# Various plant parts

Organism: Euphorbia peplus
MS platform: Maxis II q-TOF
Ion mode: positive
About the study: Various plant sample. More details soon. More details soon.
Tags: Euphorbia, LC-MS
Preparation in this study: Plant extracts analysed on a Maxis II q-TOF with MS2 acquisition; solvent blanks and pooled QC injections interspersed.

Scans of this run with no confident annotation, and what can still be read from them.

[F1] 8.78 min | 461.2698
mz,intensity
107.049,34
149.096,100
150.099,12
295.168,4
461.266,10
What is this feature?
Best ion formula, uncertain: C30H37O4+. Another ion of the same compound would help confirm this.
Peak assignments: 107.049 C7H7O+; 149.096 C10H13O+; 461.266 C30H37O4+ (precursor)

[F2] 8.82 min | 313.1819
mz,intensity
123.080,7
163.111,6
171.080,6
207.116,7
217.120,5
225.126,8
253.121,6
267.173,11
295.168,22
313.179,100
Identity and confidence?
Best ion formula, uncertain: C20H25O3+.
Peak assignments: 123.080 C8H11O+; 163.111 C11H15O+; 171.080 C12H11O+; 207.116 C16H15+; 217.120 C14H17O2+ (C6H8O lost); 225.126 C16H17O+ (C4H8O2 lost); 253.121 C17H17O2+ (C3H8O lost); 267.173 C19H23O+ (CH2O2 lost); 295.168 C20H23O2+ (H2O lost); 313.179 C20H25O3+ (precursor)

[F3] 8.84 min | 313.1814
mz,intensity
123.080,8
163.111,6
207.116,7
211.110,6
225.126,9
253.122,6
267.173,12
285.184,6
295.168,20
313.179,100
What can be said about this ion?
Best ion formula, uncertain: C20H25O3+.
Peak assignments: 123.080 C8H11O+; 163.111 C11H15O+; 207.116 C16H15+; 211.110 C15H15O+; 225.126 C16H17O+ (C4H8O2 lost); 253.122 C17H17O2+ (C3H8O lost); 267.173 C19H23O+ (CH2O2 lost); 285.184 C19H25O2+ (CO lost); 295.168 C20H23O2+ (H2O lost); 313.179 C20H25O3+ (precursor)

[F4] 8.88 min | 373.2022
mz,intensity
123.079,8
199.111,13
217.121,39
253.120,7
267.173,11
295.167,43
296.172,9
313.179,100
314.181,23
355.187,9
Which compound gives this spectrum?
Ion C22H29O5+, likely [M+H]+ of C22H28O5; structure open.
Peak assignments: 123.079 C8H11O+; 199.111 C14H15O+; 217.121 C14H17O2+; 253.120 C17H17O2+; 267.173 C19H23O+; 295.167 C20H23O2+ (C2H6O3 lost); 313.179 C20H25O3+ (C2H4O2 lost); 355.187 C22H27O4+ (H2O lost)

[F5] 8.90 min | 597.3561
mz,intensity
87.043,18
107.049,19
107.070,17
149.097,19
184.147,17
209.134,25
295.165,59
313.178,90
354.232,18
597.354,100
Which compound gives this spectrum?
By mass alone: 107.070 C4H11O3+, 87.043 C4H7O2+. Formula: undetermined. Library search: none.

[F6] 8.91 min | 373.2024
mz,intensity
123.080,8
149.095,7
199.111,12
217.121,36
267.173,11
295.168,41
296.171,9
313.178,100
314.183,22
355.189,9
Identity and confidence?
Ion C22H29O5+, likely [M+H]+ of C22H28O5; structure open.
Peak assignments: 123.080 C8H11O+; 149.095 C10H13O+; 199.111 C14H15O+; 217.121 C14H17O2+; 267.173 C19H23O+; 295.168 C20H23O2+ (C2H6O3 lost); 313.178 C20H25O3+ (C2H4O2 lost); 355.189 C22H27O4+ (H2O lost)

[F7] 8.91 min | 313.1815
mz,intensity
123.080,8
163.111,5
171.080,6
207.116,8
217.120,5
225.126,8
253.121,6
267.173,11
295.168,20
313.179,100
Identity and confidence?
Best ion formula, uncertain: C20H25O3+.
Peak assignments: 123.080 C8H11O+; 163.111 C11H15O+; 171.080 C12H11O+; 207.116 C16H15+; 217.120 C14H17O2+ (C6H8O lost); 225.126 C16H17O+ (C4H8O2 lost); 253.121 C17H17O2+ (C3H8O lost); 267.173 C19H23O+ (CH2O2 lost); 295.168 C20H23O2+ (H2O lost); 313.179 C20H25O3+ (precursor)

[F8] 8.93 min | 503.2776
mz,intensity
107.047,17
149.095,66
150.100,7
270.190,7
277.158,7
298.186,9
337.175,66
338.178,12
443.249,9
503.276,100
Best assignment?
Best ion formula, uncertain: C30H40NaO5+. A better scan would help confirm this.
Peak assignments: 149.095 C10H13O+; 443.249 C28H36NaO3+ (C2H4O2 lost); 503.276 C30H40NaO5+ (precursor)

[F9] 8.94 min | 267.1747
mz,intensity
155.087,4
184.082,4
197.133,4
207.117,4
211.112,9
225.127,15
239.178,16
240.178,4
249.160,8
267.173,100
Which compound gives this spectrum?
Best ion formula, uncertain: C19H23O+.
Peak assignments: 155.087 C12H11+; 197.133 C15H17+ (C4H6O lost); 207.117 C16H15+ (C3H8O lost); 211.112 C15H15O+ (C4H8 lost); 225.127 C16H17O+ (C3H6 lost); 239.178 C18H23+ (CO lost); 249.160 C19H21+ (H2O lost); 267.173 C19H23O+ (precursor)

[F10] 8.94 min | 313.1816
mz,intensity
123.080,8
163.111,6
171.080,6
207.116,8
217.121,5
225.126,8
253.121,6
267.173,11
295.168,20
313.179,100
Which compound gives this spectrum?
Best ion formula, uncertain: C20H25O3+.
Peak assignments: 123.080 C8H11O+; 163.111 C11H15O+; 171.080 C12H11O+; 207.116 C16H15+; 217.121 C14H17O2+ (C6H8O lost); 225.126 C16H17O+ (C4H8O2 lost); 253.121 C17H17O2+ (C3H8O lost); 267.173 C19H23O+ (CH2O2 lost); 295.168 C20H23O2+ (H2O lost); 313.179 C20H25O3+ (precursor)

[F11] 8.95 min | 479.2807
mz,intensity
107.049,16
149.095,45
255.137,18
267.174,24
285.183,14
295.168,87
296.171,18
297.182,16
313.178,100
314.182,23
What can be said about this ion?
Ion C30H39O5+, likely [M+H]+ of C30H38O5; structure open.
Peak assignments: 107.049 C7H7O+; 149.095 C10H13O+; 255.137 C17H19O2+; 267.174 C19H23O+; 285.183 C19H25O2+; 295.168 C20H23O2+; 297.182 C20H25O2+; 313.178 C20H25O3+

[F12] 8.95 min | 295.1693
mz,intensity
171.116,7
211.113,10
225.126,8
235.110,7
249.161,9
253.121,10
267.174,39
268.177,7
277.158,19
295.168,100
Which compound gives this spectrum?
The ion is C20H23O2+. A better scan would help confirm this.
Peak assignments: 171.116 C13H15+; 211.113 C15H15O+ (C5H8O lost); 225.126 C16H17O+ (C4H6O lost); 235.110 C17H15O+ (C3H8O lost); 249.161 C19H21+ (CH2O2 lost); 253.121 C17H17O2+ (C3H6 lost); 267.174 C19H23O+ (CO lost); 277.158 C20H21O+ (H2O lost); 295.168 C20H23O2+ (precursor)

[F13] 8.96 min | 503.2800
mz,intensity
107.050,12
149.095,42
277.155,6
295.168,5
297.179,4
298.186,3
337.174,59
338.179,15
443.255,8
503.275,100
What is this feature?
Best ion formula, uncertain: C30H40NaO5+. A better scan would help confirm this.
Peak assignments: 107.050 C7H7O+; 297.179 C18H26NaO2+; 337.174 C20H26NaO3+; 443.255 C28H36NaO3+ (C2H4O2 lost); 503.275 C30H40NaO5+ (precursor)

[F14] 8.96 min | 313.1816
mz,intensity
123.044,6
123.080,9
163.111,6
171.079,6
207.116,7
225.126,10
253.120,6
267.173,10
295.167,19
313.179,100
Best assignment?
Best ion formula, uncertain: C20H25O3+.
Peak assignments: 123.044 C7H7O2+; 123.080 C8H11O+; 163.111 C11H15O+; 171.079 C12H11O+; 207.116 C16H15+; 225.126 C16H17O+ (C4H8O2 lost); 253.120 C17H17O2+ (C3H8O lost); 267.173 C19H23O+ (CH2O2 lost); 295.167 C20H23O2+ (H2O lost); 313.179 C20H25O3+ (precursor)

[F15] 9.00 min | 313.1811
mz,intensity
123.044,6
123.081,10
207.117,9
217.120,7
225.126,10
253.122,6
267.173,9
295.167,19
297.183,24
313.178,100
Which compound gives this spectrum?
The ion is C20H25O3+. A better scan would help confirm this.
Peak assignments: 123.044 C7H7O2+; 123.081 C8H11O+; 207.117 C16H15+; 217.120 C14H17O2+ (C6H8O lost); 225.126 C16H17O+ (C4H8O2 lost); 253.122 C17H17O2+ (C3H8O lost); 267.173 C19H23O+ (CH2O2 lost); 295.167 C20H23O2+ (H2O lost); 313.178 C20H25O3+ (precursor)

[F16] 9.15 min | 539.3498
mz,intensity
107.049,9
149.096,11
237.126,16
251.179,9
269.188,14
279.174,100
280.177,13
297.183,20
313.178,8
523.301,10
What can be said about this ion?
Formula candidates: C29H51N2O5S+ 0.09. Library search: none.

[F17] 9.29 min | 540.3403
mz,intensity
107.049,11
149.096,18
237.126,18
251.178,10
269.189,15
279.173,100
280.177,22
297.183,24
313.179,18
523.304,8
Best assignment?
Formula candidates: C25H50NO11+ 0.29. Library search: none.

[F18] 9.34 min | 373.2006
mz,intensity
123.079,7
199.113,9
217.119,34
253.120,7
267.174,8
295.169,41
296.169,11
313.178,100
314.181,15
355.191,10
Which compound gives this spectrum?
Ion C22H29O5+, likely [M+H]+ of C22H28O5; structure open.
Peak assignments: 123.079 C8H11O+; 199.113 C14H15O+; 217.119 C14H17O2+; 253.120 C17H17O2+; 267.174 C19H23O+; 295.169 C20H23O2+ (C2H6O3 lost); 313.178 C20H25O3+ (C2H4O2 lost); 355.191 C22H27O4+ (H2O lost)

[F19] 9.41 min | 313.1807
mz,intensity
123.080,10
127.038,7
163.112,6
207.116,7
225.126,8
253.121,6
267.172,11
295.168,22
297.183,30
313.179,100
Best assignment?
Best ion formula, uncertain: C20H25O3+. A better scan would help confirm this.
Peak assignments: 123.080 C8H11O+; 127.038 C6H7O3+; 163.112 C11H15O+; 207.116 C16H15+; 225.126 C16H17O+ (C4H8O2 lost); 253.121 C17H17O2+ (C3H8O lost); 267.172 C19H23O+ (CH2O2 lost); 295.168 C20H23O2+ (H2O lost); 313.179 C20H25O3+ (precursor)

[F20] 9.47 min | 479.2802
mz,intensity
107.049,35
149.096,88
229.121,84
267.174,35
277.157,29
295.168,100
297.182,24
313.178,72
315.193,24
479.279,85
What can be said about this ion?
Best ion formula, uncertain: C30H39O5+.
Peak assignments: 107.049 C7H7O+; 149.096 C10H13O+; 229.121 C15H17O2+; 267.174 C19H23O+; 277.157 C20H21O+; 295.168 C20H23O2+; 297.182 C20H25O2+; 313.178 C20H25O3+; 315.193 C20H27O3+; 479.279 C30H39O5+ (precursor)

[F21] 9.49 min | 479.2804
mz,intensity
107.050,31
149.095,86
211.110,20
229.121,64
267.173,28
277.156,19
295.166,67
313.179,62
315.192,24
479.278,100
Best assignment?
Best ion formula, uncertain: C30H39O5+.
Peak assignments: 107.050 C7H7O+; 149.095 C10H13O+; 211.110 C15H15O+; 229.121 C15H17O2+; 267.173 C19H23O+; 277.156 C20H21O+; 295.166 C20H23O2+; 313.179 C20H25O3+; 315.192 C20H27O3+; 479.278 C30H39O5+ (precursor)

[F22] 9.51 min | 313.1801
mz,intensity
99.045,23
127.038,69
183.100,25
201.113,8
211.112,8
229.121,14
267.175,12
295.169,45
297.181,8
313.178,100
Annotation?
Best ion formula, uncertain: C20H25O3+. A better scan would help confirm this.
Peak assignments: 99.045 C5H7O2+; 127.038 C6H7O3+; 183.100 C10H15O3+; 211.112 C15H15O+; 229.121 C15H17O2+ (C5H8O lost); 267.175 C19H23O+ (CH2O2 lost); 295.169 C20H23O2+ (H2O lost); 313.178 C20H25O3+ (precursor)

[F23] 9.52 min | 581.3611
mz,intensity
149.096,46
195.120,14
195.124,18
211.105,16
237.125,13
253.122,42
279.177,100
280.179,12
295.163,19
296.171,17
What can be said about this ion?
Best ion formula, uncertain: C34H49N2O6+. Another ion of the same compound would help confirm this.
Peak assignments: 149.096 C10H13O+; 195.120 C8H19O5+; 253.122 C17H17O2+; 279.177 C13H27O6+; 295.163 C15H23N2O4+

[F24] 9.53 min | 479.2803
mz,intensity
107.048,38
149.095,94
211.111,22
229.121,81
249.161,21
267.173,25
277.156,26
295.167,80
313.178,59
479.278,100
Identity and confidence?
Best ion formula, uncertain: C30H39O5+.
Peak assignments: 107.048 C7H7O+; 149.095 C10H13O+; 211.111 C15H15O+; 229.121 C15H17O2+; 249.161 C19H21+; 267.173 C19H23O+; 277.156 C20H21O+; 295.167 C20H23O2+; 313.178 C20H25O3+; 479.278 C30H39O5+ (precursor)

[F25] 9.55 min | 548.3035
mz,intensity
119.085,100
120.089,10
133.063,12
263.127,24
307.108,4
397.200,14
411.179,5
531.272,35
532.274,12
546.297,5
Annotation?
Ion C33H42NO6+, likely [M+NH4]+ of C33H38O6; structure open. A better scan would help confirm this.
Peak assignments: 119.085 C9H11+; 133.063 C9H9O+; 263.127 C15H19O4+; 397.200 C24H29O5+; 411.179 C24H27O6+; 531.272 C33H39O6+ (NH3 lost)

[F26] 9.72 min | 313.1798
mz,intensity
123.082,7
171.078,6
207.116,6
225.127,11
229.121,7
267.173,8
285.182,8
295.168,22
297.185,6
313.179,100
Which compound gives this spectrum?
Ion C20H25O3+, likely [M+H]+ of C20H24O3; structure open.
Peak assignments: 171.078 C12H11O+; 207.116 C16H15+; 225.127 C16H17O+ (C4H8O2 lost); 229.121 C15H17O2+ (C5H8O lost); 267.173 C19H23O+ (CH2O2 lost); 285.182 C19H25O2+ (CO lost); 295.168 C20H23O2+ (H2O lost); 313.179 C20H25O3+ (precursor)

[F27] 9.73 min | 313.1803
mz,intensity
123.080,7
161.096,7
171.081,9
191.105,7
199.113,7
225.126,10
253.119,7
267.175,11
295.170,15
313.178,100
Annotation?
The ion is C20H25O3+. A better scan would help confirm this.
Peak assignments: 123.080 C8H11O+; 161.096 C11H13O+; 171.081 C12H11O+; 191.105 C12H15O2+; 199.113 C14H15O+; 225.126 C16H17O+ (C4H8O2 lost); 253.119 C17H17O2+ (C3H8O lost); 267.175 C19H23O+ (CH2O2 lost); 295.170 C20H23O2+ (H2O lost); 313.178 C20H25O3+ (precursor)

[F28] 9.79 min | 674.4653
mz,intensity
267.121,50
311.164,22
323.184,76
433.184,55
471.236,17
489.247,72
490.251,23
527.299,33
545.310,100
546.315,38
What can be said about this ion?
[M+NH4]+ of C39H60O8; a weak lead is CC(C)(C)c1cc(CCC(=O)OCC(CO)(CO)COC(=O)CCc2cc(C(C)(C)C)c(O)c(C(C)(C)C)c2)cc(C(C)(C)C)c1O or something close to it. Class: Benzene and substituted derivatives.
Chance of each structure for C39H60O8 [M+NH4]+: CC(C)(C)c1cc(CCC(=O)OCC(CO)(CO)COC(=O)CCc2cc(C(C)(C)C)c(O)c(C(C)(C)C)c2)cc(C(C)(C)C)c1O (42%); none of these (58%)
Peak assignments: 267.121 C14H19O5+; 311.164 C20H23O3+; 323.184 C18H27O5+; 433.184 C23H29O8+; 489.247 C27H37O8+; 545.310 C31H45O8+

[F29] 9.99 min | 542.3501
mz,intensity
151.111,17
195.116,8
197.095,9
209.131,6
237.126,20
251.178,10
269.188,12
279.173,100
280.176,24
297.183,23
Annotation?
Best ion formula, uncertain: C32H48NO6+. A better scan would help confirm this.
Peak assignments: 151.111 C10H15O+; 195.116 C15H15+; 197.095 C14H13O+; 209.131 C16H17+; 237.126 C17H17O+; 251.178 C19H23+; 269.188 C19H25O+; 279.173 C20H23O+; 297.183 C20H25O2+

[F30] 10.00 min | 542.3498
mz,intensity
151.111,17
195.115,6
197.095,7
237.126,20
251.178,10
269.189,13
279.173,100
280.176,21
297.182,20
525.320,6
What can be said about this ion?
Ion C32H48NO6+, likely [M+NH4]+ of C32H44O6; structure open. A better scan would help confirm this.
Peak assignments: 151.111 C10H15O+; 195.115 C15H15+; 197.095 C14H13O+; 237.126 C17H17O+; 251.178 C19H23+; 269.189 C19H25O+; 279.173 C20H23O+; 297.182 C20H25O2+; 525.320 C32H45O6+ (NH3 lost)

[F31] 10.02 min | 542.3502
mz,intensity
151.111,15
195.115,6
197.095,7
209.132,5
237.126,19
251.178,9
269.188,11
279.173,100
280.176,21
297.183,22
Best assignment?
Ion C32H48NO6+, likely [M+NH4]+ of C32H44O6; structure open. A better scan would help confirm this.
Peak assignments: 151.111 C10H15O+; 195.115 C15H15+; 197.095 C14H13O+; 209.132 C16H17+; 237.126 C17H17O+; 251.178 C19H23+; 269.188 C19H25O+; 279.173 C20H23O+; 297.183 C20H25O2+

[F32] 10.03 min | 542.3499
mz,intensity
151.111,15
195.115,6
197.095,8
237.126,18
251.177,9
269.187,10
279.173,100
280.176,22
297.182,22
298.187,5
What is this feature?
Ion C32H48NO6+, likely [M+NH4]+ of C32H44O6; structure open. A better scan would help confirm this.
Peak assignments: 151.111 C10H15O+; 195.115 C15H15+; 197.095 C14H13O+; 237.126 C17H17O+; 251.177 C19H23+; 269.187 C19H25O+; 279.173 C20H23O+; 297.182 C20H25O2+

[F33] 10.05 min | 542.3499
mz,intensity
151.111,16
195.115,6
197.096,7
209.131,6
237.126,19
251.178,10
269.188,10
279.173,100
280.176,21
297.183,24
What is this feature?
Ion C32H48NO6+, likely [M+NH4]+ of C32H44O6; structure open. A better scan would help confirm this.
Peak assignments: 151.111 C10H15O+; 195.115 C15H15+; 197.096 C14H13O+; 209.131 C16H17+; 237.126 C17H17O+; 251.178 C19H23+; 269.188 C19H25O+; 279.173 C20H23O+; 297.183 C20H25O2+

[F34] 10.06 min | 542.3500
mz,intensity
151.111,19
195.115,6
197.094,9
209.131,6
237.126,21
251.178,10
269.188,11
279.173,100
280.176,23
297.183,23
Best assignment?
Ion C32H48NO6+, likely [M+NH4]+ of C32H44O6; structure open. A better scan would help confirm this.
Peak assignments: 151.111 C10H15O+; 195.115 C15H15+; 197.094 C14H13O+; 209.131 C16H17+; 237.126 C17H17O+; 251.178 C19H23+; 269.188 C19H25O+; 279.173 C20H23O+; 297.183 C20H25O2+
